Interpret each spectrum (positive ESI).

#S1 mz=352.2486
>50%: m/z 74.0604 [C3H8NO+]
20-50%: m/z 95.0857 [C7H11+] / 352.2456 [C20H34NO4+ precursor] / 119.0857 [C9H11+] / 189.1641 [C14H21+]
5-20%: m/z 121.1017 [C9H13+] / 81.0702 [C6H9+] / 133.1018 [C10H13+] / 69.0704 [C5H9+] / 217.1592 [C15H21O+] / 109.1015 [C8H13+] / 147.1175 [C11H15+] / 90.9769 / 67.0547 [C5H7+] / 230.1404 / 235.1702 [C15H23O2+] / 105.0704 [C8H9+] / 107.0858 [C8H11+] / 135.1174 [C10H15+] / 80.9482 / 83.0859 [C6H11+] / 55.0548 [C4H7+] / 90.0552 [C3H8NO2+] / 175.1487 [C13H19+] / 93.0700 [C7H9+] / 149.1331 [C11H17+] / 91.0544 [C7H7+] / 89.0599 / 157.1014 [C12H13+] / 303.2325 / 207.1753 [C14H23O+] / 95.0494 [C6H7O+] / 123.0811 [C8H11O+] / 199.1498 / 161.1327 [C12H17+] / 137.1330 [C10H17+]
Annotation: C20H34NO4+; most likely C20H33NO4 as [M+H]+. No structure assigned. Estimated probability 0.71. It comes off at 5.5 min.

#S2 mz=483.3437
>50%: m/z 483.3445 [C26H47N2O6+ precursor]
5-20%: m/z 109.1014 [C8H13+] / 89.0599 / 95.0857 [C7H11+] / 173.1329 [C13H17+] / 64.9778 / 417.2613 / 187.1486 [C14H19+] / 121.1015 [C9H13+] / 159.1167 [C12H15+] / 191.1801 [C14H23+] / 123.1174 [C9H15+] / 133.0864 / 81.0701 [C6H9+] / 135.1173 [C10H15+]
<5%: m/z 233.1526 / 97.1012 [C7H13+] / 149.0961 [C10H13O+] / 204.2050 / 138.8198 / 175.1488 [C13H19+] / 93.0699 [C7H9+] / 109.0978 / 163.1481 [C12H19+] / 342.1395 / 149.9327 / 89.9049 / 123.0446 [C7H7O2+] / 172.8224 / 254.0107 / 67.0546 [C5H7+] / 215.8751 / 193.9843 / 215.0446 / 57.0702 [C4H9+]
Annotation: Ion formula probably C26H47N2O6+. The call may need more than this one scan. Estimated probability 0.66. It comes off at 5.8 min.
Chance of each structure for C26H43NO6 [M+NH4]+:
- glycohyocholic acid, CC(CCC(=O)NCC(=O)O)C1CCC2C3C(O)C(O)C4CC(O)CCC4(C)C3CCC12C, p=0.09
- CC(CCC(=O)NCC(=O)O)C1CCC2C3(O)CCC4CC(O)CCC4(C)C3CC(O)C12C, p=0.05
- glycocholic acid, CC(CCC(=O)NCC(=O)O)C1CCC2C3C(O)CC4CC(O)CCC4(C)C3CC(O)C12C, p=0.04
- not listed, p=0.82

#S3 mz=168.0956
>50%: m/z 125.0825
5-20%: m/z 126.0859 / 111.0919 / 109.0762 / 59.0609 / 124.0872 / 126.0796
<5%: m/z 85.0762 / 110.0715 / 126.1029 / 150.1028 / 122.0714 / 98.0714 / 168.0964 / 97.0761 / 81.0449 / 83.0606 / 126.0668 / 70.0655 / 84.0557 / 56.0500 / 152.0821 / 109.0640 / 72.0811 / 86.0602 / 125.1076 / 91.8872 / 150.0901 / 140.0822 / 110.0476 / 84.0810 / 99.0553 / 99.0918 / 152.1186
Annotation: C7H11N4O+; most likely C7H10N4O as [M+H]+. No structure assigned. Class: Organonitrogen compounds. The selected precursor is its M+1 isotope peak. Estimated probability 0.86. It comes off at 6.8 min.

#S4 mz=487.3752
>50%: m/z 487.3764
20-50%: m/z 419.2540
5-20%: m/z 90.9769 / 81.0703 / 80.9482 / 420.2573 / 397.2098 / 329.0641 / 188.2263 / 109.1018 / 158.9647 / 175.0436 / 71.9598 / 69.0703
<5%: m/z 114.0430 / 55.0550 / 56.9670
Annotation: Low-mass fragments fit 109.1018 C8H13+, 81.0703 C6H9+, 69.0703 C5H9+. It comes off at 6.2 min.

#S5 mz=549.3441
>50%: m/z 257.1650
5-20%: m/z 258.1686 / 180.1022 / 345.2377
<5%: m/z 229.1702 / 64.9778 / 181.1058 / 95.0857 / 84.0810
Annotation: Tentative formulas, best first: C32H45N4O4+ 0.19. It comes off at 5.8 min.

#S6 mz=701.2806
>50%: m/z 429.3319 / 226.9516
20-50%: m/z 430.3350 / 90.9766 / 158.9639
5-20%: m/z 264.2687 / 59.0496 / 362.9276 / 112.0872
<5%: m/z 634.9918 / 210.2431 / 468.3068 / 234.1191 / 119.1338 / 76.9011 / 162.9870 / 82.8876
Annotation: Low-mass fragments fit 112.0872 C5H10N3+, 59.0496 C3H7O+. It comes off at 8.1 min.

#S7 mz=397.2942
>50%: m/z 303.2684 [C21H35O+ loss of C2H6O4] / 81.0337 [C5H5O+]
20-50%: m/z 95.0856 [C7H11+] / 81.0701 [C6H9+] / 69.0702 [C5H9+] / 121.1015 [C9H13+] / 67.0546 [C5H7+] / 83.0857 [C6H11+] / 109.1013 [C8H13+] / 93.0700 [C7H9+] / 119.0858 [C9H11+] / 285.2578 [C21H33+] / 97.1013 [C7H13+] / 264.2687 / 107.0857 [C8H11+] / 133.1015 [C10H13+] / 135.1172 [C10H15+] / 79.0545 [C6H7+]
5-20%: m/z 145.1015 [C11H13+] / 91.0543 [C7H7+] / 131.0859 [C10H11+] / 123.0806 [C8H11O+] / 121.0651 [C8H9O+] / 105.0700 [C8H9+] / 55.0548 [C4H7+] / 173.1329 [C13H17+] / 159.1169 [C12H15+] / 95.0492 [C6H7O+] / 147.1171 [C11H15+] / 304.2717 / 137.0966 [C9H13O+] / 123.1171 [C9H15+] / 149.1325 [C11H17+] / 57.0704 [C4H9+] / 111.1171 [C8H15+] / 161.1326 [C12H17+]
Annotation: Ion formula probably C23H41O5+. This ion alone may not settle the call. Estimated probability 0.65. It comes off at 6.6 min.

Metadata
Sample origin: Homo sapiens
Mass spectrometer: Q Exactive
Treatment: omnivore diet
Extract: methanol-water (1:1)
Material form: lyophilized
Material: feces
Method: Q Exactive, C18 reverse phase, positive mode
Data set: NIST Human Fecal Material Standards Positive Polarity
